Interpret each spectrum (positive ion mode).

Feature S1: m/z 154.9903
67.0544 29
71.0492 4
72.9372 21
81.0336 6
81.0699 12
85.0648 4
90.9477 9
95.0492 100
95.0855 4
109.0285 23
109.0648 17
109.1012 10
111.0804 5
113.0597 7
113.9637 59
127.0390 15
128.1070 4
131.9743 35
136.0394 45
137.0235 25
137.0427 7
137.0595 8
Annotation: Probably not a sample metabolite as such: iron adduct ion, FeC4H7N2O+. A better scan would help confirm this. (p = 0.92). Observed at 72 s.

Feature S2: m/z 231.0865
57.0338 35 C3H5O+
59.0494 12 C3H7O+
71.0492 29 C4H7O+
72.0809 100
95.0491 14 C6H7O+
97.0286 10 C5H5O2+
97.0649 10 C6H9O+
99.0077 10 C4H3O3+
99.0441 61 C5H7O2+
111.0441 9 C6H7O2+
117.0547 58 C5H9O3+
121.0285 51 C7H5O2+
121.0646 9 C8H9O+
139.0391 38 C7H7O3+ (loss of C3H8O3)
151.0739 39
155.0341 26 C7H7O4+ (loss of C3H8O2)
169.0495 9 C8H9O4+ (loss of C2H6O2)
179.0703 44
197.0809 10
212.1109 12
213.0755 10 C10H13O5+ (loss of H2O)
231.0844 23 C10H15O6+ (precursor)
Annotation: Ion formula C10H15O6+; adduct and structure open. (p = 0.93). Observed at 73 s.

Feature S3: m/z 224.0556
113.9638 49
120.0446 45 C7H6NO+
131.9744 26
135.0442 61 C8H7O2+ (loss of C2H3NO3)
138.0552 48 C7H8NO2+ (loss of C3H2O3)
141.9588 55
145.0650 20
146.0238 70
149.0235 42 C8H5O3+ (loss of C2H5NO2)
149.0599 100 C9H9O2+ (loss of CHNO3)
150.0635 19
159.9693 82
162.0550 34 C9H8NO2+ (loss of CH2O3)
164.0343 64 C8H6NO3+ (loss of C2H4O2)
181.0858 30
184.0971 26
187.0756 20
200.9725 19
205.0856 31
206.0451 26 C10H8NO4+ (loss of H2O)
206.0942 27
224.0562 23 C10H10NO5+ (precursor)
Annotation: [M+H]+ of C10H9NO5; best candidate, uncertain: 2-(2-carboxyacetamido)benzoic acid, O=C(O)CC(=O)Nc1ccccc1C(=O)O. (p = 0.52). Observed at 74 s.
Chance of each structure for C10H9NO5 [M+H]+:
  2-(2-carboxyacetamido)benzoic acid, O=C(O)CC(=O)Nc1ccccc1C(=O)O: 0.52
  other: 0.48

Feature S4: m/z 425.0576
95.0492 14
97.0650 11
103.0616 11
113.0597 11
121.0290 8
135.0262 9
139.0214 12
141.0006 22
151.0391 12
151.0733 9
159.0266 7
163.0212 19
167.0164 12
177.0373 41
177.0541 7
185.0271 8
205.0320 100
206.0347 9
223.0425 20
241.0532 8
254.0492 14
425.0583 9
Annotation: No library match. No formula scored well. Small ions: 113.0597 C6H9O2+, 97.0650 C6H9O+, 95.0492 C6H7O+. Observed at 76 s.

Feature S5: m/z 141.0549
53.0390 5 C4H5+ (loss of C3H4O3)
67.0544 12 C5H7+ (loss of C2H2O3)
71.0493 7 C4H7O+ (loss of C3H2O2)
72.9372 11
81.0336 52 C5H5O+ (loss of C2H4O2)
81.0700 15
85.0107 5
90.9478 8
95.0492 46 C6H7O+ (loss of CH2O2)
95.0856 22
97.0649 10 C6H9O+ (loss of CO2)
100.0394 4
113.0153 9
113.0597 5 C6H9O2+ (loss of CO)
113.9638 29
116.9660 15
117.9664 5
118.9624 4
123.0440 6 C7H7O2+ (loss of H2O)
123.0805 9
131.9744 16
141.0548 100 C7H9O3+ (precursor)
Annotation: Ion C7H9O3+, likely [M+H]+ of C7H8O3; structure open. (p = 0.75). Observed at 77 s.
Chance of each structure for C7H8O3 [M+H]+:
  3-(furan-2-yl)propanoic acid, O=C(O)CCc1ccco1: 0.12
  other: 0.88

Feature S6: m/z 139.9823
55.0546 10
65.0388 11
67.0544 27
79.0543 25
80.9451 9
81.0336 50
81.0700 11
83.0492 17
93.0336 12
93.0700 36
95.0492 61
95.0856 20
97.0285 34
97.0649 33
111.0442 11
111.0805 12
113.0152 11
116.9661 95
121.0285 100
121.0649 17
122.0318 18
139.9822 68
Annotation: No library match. No formula scored well. Observed at 77 s.

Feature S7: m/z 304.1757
69.0336 3
113.0598 100 C6H9O2+ from *CCOC(=O)C(=C)C
114.0631 3
121.0286 4
139.0391 5 C7H7O3+
144.0444 4
158.0602 3
172.0394 18
190.0502 8
213.0763 3
215.0818 4
275.0185 10
287.0167 6
Annotation: [M+NH4]+ of C14H22O6, probably C=C(C)C(=O)OCCOCCOCCOC(=O)C(=C)C. Class: Carboxylic acids and derivatives. (p = 0.70). Observed at 78 s.
Chance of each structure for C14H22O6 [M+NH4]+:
  C=C(C)C(=O)OCCOCCOCCOC(=O)C(=C)C: 0.70
  other: 0.30

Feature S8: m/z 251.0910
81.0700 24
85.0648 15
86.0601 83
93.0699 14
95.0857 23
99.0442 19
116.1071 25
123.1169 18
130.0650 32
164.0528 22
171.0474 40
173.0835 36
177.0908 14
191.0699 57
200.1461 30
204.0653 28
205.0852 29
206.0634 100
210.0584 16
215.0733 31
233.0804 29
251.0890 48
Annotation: Best ion formula, uncertain: C13H15O5+. A better scan would help confirm this. Observed at 78 s.

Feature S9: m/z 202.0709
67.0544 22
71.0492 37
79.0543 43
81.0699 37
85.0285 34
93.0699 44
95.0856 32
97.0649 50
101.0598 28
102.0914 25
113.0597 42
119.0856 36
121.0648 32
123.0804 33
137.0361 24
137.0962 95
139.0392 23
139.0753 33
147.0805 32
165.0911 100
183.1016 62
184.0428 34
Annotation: Best ion formula, uncertain: C8H12NO5+. A better scan would help confirm this. Observed at 78 s.

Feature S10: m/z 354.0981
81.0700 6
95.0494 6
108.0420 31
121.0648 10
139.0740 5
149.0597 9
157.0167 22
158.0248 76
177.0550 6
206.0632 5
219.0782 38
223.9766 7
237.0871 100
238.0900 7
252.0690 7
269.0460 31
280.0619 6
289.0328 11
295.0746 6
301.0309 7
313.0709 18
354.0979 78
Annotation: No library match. No formula scored well. Small ions: 121.0648 C8H9O+, 95.0494 C6H7O+, 81.0700 C6H9+. Observed at 78 s.

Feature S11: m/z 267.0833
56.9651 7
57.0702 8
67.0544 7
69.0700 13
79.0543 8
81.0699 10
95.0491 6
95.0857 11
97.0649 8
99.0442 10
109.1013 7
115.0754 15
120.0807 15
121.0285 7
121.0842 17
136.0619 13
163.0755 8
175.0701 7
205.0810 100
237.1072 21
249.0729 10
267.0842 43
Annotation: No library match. Candidate ion formulas, none certain: C9H11N6O4+ (82% of fragment height). Top candidate: [M+H]+ of C9H10N6O4. Under C9H11N6O4+: assigned ions: 249.0729 C9H9N6O3+, 136.0619 C5H6N5+, 99.0442 C5H7O2+, 69.0700 C5H9+, 67.0544 C5H7+. Mass differences fit H2O to 249.0729. Observed at 79 s.

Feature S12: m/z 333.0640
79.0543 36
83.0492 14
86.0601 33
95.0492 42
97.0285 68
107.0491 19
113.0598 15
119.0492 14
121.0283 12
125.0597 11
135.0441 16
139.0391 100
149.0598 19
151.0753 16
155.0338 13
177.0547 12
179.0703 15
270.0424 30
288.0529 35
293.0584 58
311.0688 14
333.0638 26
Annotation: Probably not a sample metabolite as such: calcium adduct ion, CaC15H17O6+. (p = 0.53). Observed at 79 s.

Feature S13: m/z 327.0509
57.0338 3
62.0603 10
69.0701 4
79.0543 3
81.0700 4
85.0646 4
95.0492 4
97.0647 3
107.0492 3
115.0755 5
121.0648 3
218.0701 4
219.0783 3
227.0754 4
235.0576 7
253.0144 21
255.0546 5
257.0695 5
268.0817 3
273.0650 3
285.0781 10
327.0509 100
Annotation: Reads as metal adduct ion. (p = 0.55). Observed at 79 s.

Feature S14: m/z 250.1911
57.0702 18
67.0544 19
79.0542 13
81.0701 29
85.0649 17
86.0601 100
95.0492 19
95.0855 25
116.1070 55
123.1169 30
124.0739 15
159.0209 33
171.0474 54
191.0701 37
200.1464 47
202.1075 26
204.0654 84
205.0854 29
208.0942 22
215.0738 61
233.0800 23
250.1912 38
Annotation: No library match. No formula scored well. Small ions: 123.1169 C9H15+, 116.1070 C6H14NO+, 95.0855 C7H11+, 95.0492 C6H7O+, 86.0601 C4H8NO+, 85.0649 C5H9O+, 81.0701 C6H9+, 79.0542 C6H7+, 67.0544 C5H7+, 57.0702 C4H9+. Observed at 80 s.

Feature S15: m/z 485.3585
84.0808 4
102.0914 100 C5H12NO+
123.1168 9 C9H15+
128.1069 7 C7H14NO+
184.1694 9 C11H22NO+ from *C1CC(C)(C)N(CCO)C(C)(C)C1
302.1962 16 C15H28NO5+ from *OC(=O)CCC(=O)OC1CC(C)(C)N(CCO)C(C)(C)C1
485.3584 62 C26H49N2O6+ (precursor)
Annotation: [M+H]+ of C26H48N2O6, probably CC1(C)CC(OC(=O)CCC(=O)OC2CC(C)(C)N(CCO)C(C)(C)C2)CC(C)(C)N1CCO. Class: Piperidines. (p = 0.72). Observed at 80 s.
Chance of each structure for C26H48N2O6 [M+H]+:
  CC1(C)CC(OC(=O)CCC(=O)OC2CC(C)(C)N(CCO)C(C)(C)C2)CC(C)(C)N1CCO: 0.72
  CCON1C(C)(C)CC(OC(=O)CCC(=O)OC2CC(C)(C)N(OCC)C(C)(C)C2)CC1(C)C: 0.04
  other: 0.24

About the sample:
Source: Alternaria
Acquired on: Q Exactive
Study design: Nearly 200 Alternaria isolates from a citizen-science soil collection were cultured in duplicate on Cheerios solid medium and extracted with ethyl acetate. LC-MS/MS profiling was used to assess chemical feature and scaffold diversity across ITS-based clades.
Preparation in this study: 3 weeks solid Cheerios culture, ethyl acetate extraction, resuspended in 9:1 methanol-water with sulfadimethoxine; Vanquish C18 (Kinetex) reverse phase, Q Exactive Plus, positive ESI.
Material: fungal culture extract
Method: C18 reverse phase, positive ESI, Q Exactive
Extract: ethyl acetate
Time: 3 weeks
Data set: Chemical and Genetic Fungal Diversity
Keywords: LCMS, ALTERNARIA
